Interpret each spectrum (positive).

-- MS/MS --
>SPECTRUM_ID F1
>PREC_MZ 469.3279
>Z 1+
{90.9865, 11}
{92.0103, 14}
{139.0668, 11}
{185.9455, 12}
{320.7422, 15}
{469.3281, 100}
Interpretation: Tentative composition C28H46NaO4+. This ion alone may not settle the call. Eluted at 17.2 min. Energy setting: 30.

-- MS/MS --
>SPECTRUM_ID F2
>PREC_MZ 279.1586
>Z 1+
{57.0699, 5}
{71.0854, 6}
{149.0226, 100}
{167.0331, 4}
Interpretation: [M+H]+ of C16H22O4; best candidate, uncertain: MEHP, CCCCC(CC)COC(=O)c1ccccc1C(=O)O. Confidence 0.66. Eluted at 17.2 min. Energy setting: 30.
Ranked candidates for C16H22O4 [M+H]+: 0.66 MEHP, CCCCC(CC)COC(=O)c1ccccc1C(=O)O; 0.04 Octyl hydrogen phthalate, CCCCCCCCOC(=O)c1ccccc1C(=O)O; 0.30 other
Fragment ions: m/z 149.0226 C8H5O3+; m/z 71.0854 C5H11+; m/z 57.0699 C4H9+

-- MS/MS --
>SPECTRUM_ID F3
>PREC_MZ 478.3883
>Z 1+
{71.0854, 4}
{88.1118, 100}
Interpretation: Tentative composition C29H52NO4+. Confidence 0.74. Eluted at 17.2 min. Energy setting: 30.
Fragment ions: m/z 88.1118 C5H14N+

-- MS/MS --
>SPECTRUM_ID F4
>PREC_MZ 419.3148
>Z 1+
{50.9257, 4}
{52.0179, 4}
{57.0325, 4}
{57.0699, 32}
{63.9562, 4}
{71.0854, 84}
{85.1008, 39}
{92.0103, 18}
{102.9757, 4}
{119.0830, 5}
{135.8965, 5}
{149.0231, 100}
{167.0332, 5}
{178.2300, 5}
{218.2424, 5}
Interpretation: C26H43O4+; most likely C26H42O4 as [M+H]+. No structure assigned. Likely class: Benzene and substituted derivatives. Confidence 0.96. Eluted at 17.2 min. Energy setting: 30.
Ranked candidates for C26H42O4 [M+H]+: 0.30 Diisononyl phthalate, CC(C)CCCCCCOC(=O)c1ccccc1C(=O)OCCCCCCC(C)C; 0.05 Bis(3,5,5-trimethylhexyl) phthalate, CC(CCOC(=O)c1ccccc1C(=O)OCCC(C)CC(C)(C)C)CC(C)(C)C; 0.03 bis(2,4-dimethylheptyl) benzene-1,2-dicarboxylate, CCCC(C)CC(C)COC(=O)c1ccccc1C(=O)OCC(C)CC(C)CCC; 0.62 other
Fragment ions: m/z 167.0332 C8H7O4+; m/z 149.0231 C8H5O3+; m/z 85.1008 C6H13+; m/z 71.0854 C5H11+; m/z 57.0699 C4H9+

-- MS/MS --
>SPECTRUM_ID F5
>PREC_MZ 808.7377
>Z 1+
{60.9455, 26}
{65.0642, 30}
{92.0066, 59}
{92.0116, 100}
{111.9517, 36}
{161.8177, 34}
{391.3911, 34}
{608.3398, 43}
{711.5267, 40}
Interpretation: Tentative composition C50H98NO6+. Much of the strong signal is not assigned to this ion. Eluted at 17.2 min. Energy setting: 30.

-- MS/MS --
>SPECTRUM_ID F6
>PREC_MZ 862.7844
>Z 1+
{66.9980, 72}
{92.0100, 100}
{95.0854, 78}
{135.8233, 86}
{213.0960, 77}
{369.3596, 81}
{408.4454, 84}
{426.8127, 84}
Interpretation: Tentative composition C54H104NO6+. Much of the strong signal is not assigned to this ion. Eluted at 17.2 min. Energy setting: 30.

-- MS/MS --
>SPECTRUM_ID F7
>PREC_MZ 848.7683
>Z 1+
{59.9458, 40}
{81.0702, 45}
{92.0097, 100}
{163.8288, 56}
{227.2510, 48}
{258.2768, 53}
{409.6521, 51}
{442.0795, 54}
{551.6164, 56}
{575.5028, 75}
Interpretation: Tentative composition C53H102NO6+. Eluted at 17.2 min. Energy setting: 30.

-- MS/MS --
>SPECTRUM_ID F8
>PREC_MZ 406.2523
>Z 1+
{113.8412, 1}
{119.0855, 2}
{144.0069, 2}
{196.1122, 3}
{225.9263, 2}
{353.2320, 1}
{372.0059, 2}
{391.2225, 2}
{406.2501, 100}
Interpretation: Likely diAMS, CC(C)(c1ccccc1)c1ccc(Nc2ccc(C(C)(C)c3ccccc3)cc2)cc1 (C30H31N, [M+H]+). Eluted at 17.2 min. Energy setting: 30.

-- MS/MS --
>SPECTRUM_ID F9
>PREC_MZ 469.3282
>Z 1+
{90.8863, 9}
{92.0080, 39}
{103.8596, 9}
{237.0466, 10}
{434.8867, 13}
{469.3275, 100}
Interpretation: Tentative composition C28H46NaO4+. This ion alone may not settle the call. Eluted at 17.3 min. Energy setting: 30.

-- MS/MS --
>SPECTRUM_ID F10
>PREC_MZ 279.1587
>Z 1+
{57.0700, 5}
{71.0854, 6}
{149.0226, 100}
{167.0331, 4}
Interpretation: [M+H]+ of C16H22O4; best candidate, uncertain: MEHP, CCCCC(CC)COC(=O)c1ccccc1C(=O)O. Confidence 0.66. Eluted at 17.3 min. Energy setting: 30.
Ranked candidates for C16H22O4 [M+H]+: 0.66 MEHP, CCCCC(CC)COC(=O)c1ccccc1C(=O)O; 0.04 Octyl hydrogen phthalate, CCCCCCCCOC(=O)c1ccccc1C(=O)O; 0.30 other
Fragment ions: m/z 149.0226 C8H5O3+; m/z 71.0854 C5H11+; m/z 57.0700 C4H9+

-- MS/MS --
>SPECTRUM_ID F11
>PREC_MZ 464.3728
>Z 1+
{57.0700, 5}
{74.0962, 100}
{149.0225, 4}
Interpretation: Tentative composition C28H50NO4+. Confidence 0.78. Eluted at 17.3 min. Energy setting: 30.
Fragment ions: m/z 149.0225 C8H5O3+; m/z 74.0962 C4H12N+; m/z 57.0700 C4H9+

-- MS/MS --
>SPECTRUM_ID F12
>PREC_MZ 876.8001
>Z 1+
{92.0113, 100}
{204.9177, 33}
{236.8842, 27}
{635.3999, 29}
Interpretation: Tentative composition C55H106NO6+. A better scan would help confirm this. Eluted at 17.3 min. Energy setting: 30.

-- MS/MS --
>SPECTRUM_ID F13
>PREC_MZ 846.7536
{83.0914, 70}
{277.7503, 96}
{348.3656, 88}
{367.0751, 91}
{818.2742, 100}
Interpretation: Tentative composition C53H100NO6+. Much of the strong signal is not assigned to this ion. Eluted at 17.3 min. Energy setting: 30.

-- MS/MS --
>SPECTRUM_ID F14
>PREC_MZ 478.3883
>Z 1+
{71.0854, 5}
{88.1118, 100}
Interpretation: Tentative composition C29H52NO4+. Confidence 0.74. Eluted at 17.3 min. Energy setting: 30.
Fragment ions: m/z 88.1118 C5H14N+; m/z 71.0854 C5H11+

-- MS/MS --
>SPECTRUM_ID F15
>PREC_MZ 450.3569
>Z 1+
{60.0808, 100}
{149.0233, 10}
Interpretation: Ion formula C27H48NO4+; adduct and structure open. A better scan would help confirm this. Confidence 0.91. Eluted at 17.3 min. Energy setting: 30.
Fragment ions: m/z 149.0233 C8H5O3+; m/z 60.0808 C3H10N+

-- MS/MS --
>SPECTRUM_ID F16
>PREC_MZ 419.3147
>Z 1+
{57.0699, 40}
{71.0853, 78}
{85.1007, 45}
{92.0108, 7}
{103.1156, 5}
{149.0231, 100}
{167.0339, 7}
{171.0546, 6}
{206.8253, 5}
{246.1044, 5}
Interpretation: C26H43O4+; most likely C26H42O4 as [M+H]+. No structure assigned. Likely class: Benzene and substituted derivatives. Confidence 0.98. Eluted at 17.3 min. Energy setting: 30.
Ranked candidates for C26H42O4 [M+H]+: 0.30 Diisononyl phthalate, CC(C)CCCCCCOC(=O)c1ccccc1C(=O)OCCCCCCC(C)C; 0.05 Bis(3,5,5-trimethylhexyl) phthalate, CC(CCOC(=O)c1ccccc1C(=O)OCCC(C)CC(C)(C)C)CC(C)(C)C; 0.03 bis(2,4-dimethylheptyl) benzene-1,2-dicarboxylate, CCCC(C)CC(C)COC(=O)c1ccccc1C(=O)OCC(C)CC(C)CCC; 0.62 other
Fragment ions: m/z 167.0339 C8H7O4+; m/z 149.0231 C8H5O3+; m/z 85.1007 C6H13+; m/z 71.0853 C5H11+; m/z 57.0699 C4H9+

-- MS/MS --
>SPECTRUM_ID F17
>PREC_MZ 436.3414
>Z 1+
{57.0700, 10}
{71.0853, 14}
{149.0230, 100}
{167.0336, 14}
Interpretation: C26H46NO4+; most likely C26H42O4 as [M+NH4]+. No structure assigned. Confidence 0.93. Eluted at 17.4 min. Energy setting: 30.
Ranked candidates for C26H42O4 [M+NH4]+: 0.11 Dinonyl phthalate, CCCCCCCCCOC(=O)c1ccccc1C(=O)OCCCCCCCCC; 0.05 Octyl decyl phthalate, CCCCCCCCCCOC(=O)c1ccccc1C(=O)OCCCCCCCC; 0.04 1-O-heptyl 2-O-undecyl benzene-1,2-dicarboxylate, CCCCCCCCCCCOC(=O)c1ccccc1C(=O)OCCCCCCC; 0.03 bis(2-ethylheptyl) benzene-1,2-dicarboxylate, CCCCCC(CC)COC(=O)c1ccccc1C(=O)OCC(CC)CCCCC; 0.77 other
Fragment ions: m/z 167.0336 C8H7O4+; m/z 149.0230 C8H5O3+; m/z 71.0853 C5H11+; m/z 57.0700 C4H9+

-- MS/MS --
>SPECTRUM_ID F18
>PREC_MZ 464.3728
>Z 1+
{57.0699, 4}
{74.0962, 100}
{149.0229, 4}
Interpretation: Tentative composition C28H50NO4+. Confidence 0.78. Eluted at 17.4 min. Energy setting: 30.
Fragment ions: m/z 149.0229 C8H5O3+; m/z 74.0962 C4H12N+; m/z 57.0699 C4H9+

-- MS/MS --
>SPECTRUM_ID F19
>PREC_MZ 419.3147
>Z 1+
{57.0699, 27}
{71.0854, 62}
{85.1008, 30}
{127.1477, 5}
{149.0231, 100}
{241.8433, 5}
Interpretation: C26H43O4+; most likely C26H42O4 as [M+H]+. No structure assigned. Confidence 0.99. Eluted at 17.4 min. Energy setting: 30.
Ranked candidates for C26H42O4 [M+H]+: 0.30 Diisononyl phthalate, CC(C)CCCCCCOC(=O)c1ccccc1C(=O)OCCCCCCC(C)C; 0.05 Bis(3,5,5-trimethylhexyl) phthalate, CC(CCOC(=O)c1ccccc1C(=O)OCCC(C)CC(C)(C)C)CC(C)(C)C; 0.03 bis(2,4-dimethylheptyl) benzene-1,2-dicarboxylate, CCCC(C)CC(C)COC(=O)c1ccccc1C(=O)OCC(C)CC(C)CCC; 0.62 other
Fragment ions: m/z 149.0231 C8H5O3+; m/z 127.1477 C9H19+; m/z 85.1008 C6H13+; m/z 71.0854 C5H11+; m/z 57.0699 C4H9+

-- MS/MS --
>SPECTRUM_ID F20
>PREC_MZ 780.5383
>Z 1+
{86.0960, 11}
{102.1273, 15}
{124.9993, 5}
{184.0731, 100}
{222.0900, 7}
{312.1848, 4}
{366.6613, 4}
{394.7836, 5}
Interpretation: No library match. No confident formula. Fragments with one fitting formula: 102.1273 C6H16N+, 86.0960 C5H12N+. Eluted at 17.4 min. Energy setting: 30.

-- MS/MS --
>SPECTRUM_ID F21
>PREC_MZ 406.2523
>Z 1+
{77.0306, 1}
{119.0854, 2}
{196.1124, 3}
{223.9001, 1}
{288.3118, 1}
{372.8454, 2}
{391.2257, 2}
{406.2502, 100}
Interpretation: Ion formula C30H32N+; adduct and structure open. A better scan would help confirm this. Eluted at 17.4 min. Energy setting: 30.

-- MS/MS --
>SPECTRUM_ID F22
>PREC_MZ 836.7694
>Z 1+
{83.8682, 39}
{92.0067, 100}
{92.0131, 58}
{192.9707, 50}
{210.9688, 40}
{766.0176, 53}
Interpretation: Tentative composition C52H102NO6+. Much of the strong signal is not assigned to this ion. Eluted at 17.5 min. Energy setting: 30.

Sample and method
Sample origin: Mus musculus
Acquired on: Thermo Q Exactive Orbitrap
Preparation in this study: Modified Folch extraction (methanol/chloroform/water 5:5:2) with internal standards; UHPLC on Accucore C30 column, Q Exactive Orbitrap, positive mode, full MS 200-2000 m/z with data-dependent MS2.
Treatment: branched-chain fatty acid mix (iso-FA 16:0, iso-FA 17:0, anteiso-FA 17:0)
Strain: 3T3-L1
Time: 96 h
Material: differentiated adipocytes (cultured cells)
Dose: 100 uM
Genotype: wild type
Project: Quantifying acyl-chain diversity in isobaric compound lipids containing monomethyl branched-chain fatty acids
